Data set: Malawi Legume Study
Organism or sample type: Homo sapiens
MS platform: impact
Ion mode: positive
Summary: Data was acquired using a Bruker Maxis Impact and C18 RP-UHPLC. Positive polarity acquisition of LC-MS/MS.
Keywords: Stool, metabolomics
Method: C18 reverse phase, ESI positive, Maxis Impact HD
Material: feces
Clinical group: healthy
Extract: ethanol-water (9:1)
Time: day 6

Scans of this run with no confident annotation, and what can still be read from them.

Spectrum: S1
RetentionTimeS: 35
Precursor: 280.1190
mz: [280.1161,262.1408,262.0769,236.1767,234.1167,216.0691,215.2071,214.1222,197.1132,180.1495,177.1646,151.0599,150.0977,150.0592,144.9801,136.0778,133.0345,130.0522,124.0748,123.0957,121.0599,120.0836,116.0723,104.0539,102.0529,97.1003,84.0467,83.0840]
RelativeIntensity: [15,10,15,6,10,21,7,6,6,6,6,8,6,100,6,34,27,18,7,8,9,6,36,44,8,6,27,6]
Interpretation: Tentative composition C14H18NO5+. Another ion of the same compound would help confirm this. Much of the strong signal is not assigned to this ion.

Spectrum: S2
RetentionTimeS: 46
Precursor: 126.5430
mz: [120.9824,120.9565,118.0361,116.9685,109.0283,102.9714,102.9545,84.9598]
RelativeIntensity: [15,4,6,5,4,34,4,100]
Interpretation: Reads as inorganic or metal-containing ion.

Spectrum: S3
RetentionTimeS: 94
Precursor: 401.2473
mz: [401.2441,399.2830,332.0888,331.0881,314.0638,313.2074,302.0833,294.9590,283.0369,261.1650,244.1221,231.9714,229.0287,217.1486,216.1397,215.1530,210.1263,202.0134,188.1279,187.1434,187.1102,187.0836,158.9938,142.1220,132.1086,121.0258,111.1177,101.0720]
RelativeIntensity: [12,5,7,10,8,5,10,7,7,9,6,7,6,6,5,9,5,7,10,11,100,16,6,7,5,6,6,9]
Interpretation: Tentative composition C23H33N2O4+. A better scan would help confirm this.
Peaks:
101.0720: C4H9N2O+
111.1177: C8H15+
121.0258: C2H5N2O4+
142.1220: C8H16NO+
187.1102: C13H15O+
187.1434: C9H19N2O2+
188.1279: C9H18NO3+
210.1263: C15H16N+
215.1530: C14H19N2+
216.1397: C14H18NO+
261.1650: C20H21+
401.2441: precursor
Candidates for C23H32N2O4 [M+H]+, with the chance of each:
Pinoxaden, CCc1cc(C)cc(CC)c1-c1c(OC(=O)C(C)(C)C)n2n(c1=O)CCOCC2 0.12
other 0.88

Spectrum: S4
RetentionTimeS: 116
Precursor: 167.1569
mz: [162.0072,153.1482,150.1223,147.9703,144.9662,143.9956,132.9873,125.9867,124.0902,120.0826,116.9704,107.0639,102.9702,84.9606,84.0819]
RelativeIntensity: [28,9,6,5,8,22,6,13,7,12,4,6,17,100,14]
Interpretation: Low-mass fragments fit 84.0819 C5H10N+.

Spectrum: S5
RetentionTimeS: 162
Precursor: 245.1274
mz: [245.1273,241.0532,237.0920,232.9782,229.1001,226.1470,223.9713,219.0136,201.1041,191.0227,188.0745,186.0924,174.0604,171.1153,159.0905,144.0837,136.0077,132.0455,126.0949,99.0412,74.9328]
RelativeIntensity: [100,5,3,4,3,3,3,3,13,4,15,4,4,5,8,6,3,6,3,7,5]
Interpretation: Composition C12H18N2NaO2+; not identified further. Another ion of the same compound would help confirm this.

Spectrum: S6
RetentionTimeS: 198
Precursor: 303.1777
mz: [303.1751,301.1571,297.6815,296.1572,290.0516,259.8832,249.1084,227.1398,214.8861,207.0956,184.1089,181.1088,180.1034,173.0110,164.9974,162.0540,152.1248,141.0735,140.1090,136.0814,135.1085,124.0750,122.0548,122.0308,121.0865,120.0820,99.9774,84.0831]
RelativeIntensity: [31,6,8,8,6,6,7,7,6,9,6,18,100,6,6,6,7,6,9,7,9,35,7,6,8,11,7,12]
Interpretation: Unassigned.

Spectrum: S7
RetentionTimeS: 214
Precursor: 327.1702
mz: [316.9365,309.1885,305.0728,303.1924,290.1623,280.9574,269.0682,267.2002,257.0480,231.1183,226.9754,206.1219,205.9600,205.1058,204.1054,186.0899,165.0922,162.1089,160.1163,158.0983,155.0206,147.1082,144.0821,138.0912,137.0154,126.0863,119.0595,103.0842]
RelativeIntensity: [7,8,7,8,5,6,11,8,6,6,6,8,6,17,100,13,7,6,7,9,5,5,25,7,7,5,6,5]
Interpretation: Tentative composition C19H23N2O3+. Another ion of the same compound would help confirm this. Much of the strong signal is not assigned to this ion.

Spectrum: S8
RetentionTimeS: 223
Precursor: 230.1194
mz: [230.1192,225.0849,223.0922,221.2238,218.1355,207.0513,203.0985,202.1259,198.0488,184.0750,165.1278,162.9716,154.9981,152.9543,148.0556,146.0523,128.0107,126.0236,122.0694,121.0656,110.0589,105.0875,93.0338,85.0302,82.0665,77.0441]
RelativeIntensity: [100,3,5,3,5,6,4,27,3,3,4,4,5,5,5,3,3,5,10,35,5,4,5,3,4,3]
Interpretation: Composition C14H16NO2+; not identified further. A better scan would help confirm this.

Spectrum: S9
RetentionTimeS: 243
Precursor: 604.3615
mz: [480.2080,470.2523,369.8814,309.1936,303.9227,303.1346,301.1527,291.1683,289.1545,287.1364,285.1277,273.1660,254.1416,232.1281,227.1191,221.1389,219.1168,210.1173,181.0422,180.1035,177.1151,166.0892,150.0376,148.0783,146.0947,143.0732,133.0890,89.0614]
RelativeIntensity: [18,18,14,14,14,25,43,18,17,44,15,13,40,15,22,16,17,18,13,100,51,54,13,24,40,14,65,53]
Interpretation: Low-mass fragments fit 89.0614 C4H9O2+. Ranked ion formulas (unconfirmed): C30H55NO9P+ 0.18.

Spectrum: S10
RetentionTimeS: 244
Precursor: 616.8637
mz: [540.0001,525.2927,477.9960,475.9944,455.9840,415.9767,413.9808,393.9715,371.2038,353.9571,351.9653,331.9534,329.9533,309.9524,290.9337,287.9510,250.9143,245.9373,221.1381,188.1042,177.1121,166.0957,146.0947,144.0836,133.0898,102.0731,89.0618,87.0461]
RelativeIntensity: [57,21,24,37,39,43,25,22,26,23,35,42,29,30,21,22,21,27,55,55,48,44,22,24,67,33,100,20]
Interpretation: Reads as inorganic or metal-containing ion. A better scan would help confirm this.

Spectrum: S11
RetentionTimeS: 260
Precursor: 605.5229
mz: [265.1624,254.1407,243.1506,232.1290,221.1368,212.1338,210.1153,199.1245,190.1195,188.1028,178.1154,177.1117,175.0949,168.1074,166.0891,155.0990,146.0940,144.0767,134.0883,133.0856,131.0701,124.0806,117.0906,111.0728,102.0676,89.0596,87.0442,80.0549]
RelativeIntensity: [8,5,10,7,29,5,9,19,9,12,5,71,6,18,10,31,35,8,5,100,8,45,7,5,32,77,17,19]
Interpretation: Low-mass fragments fit 89.0596 C4H9O2+, 87.0442 C4H7O2+.

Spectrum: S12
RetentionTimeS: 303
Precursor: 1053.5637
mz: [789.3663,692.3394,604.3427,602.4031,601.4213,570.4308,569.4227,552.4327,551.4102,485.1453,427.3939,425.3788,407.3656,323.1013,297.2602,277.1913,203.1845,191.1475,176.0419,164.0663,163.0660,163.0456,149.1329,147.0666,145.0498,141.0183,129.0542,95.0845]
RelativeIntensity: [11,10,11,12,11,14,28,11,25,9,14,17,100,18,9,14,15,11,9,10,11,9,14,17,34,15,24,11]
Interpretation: Tentative composition C54H85O20+.
Peaks:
95.0845: C7H11+
129.0542: C6H9O3+
141.0183: C6H5O4+
145.0498: C6H9O4+
147.0666: C6H11O4+
149.1329: C11H17+
297.2602: C22H33+
407.3656: C30H47+
425.3788: C30H49O+
427.3939: C30H51O+
789.3663: C41H57O15+
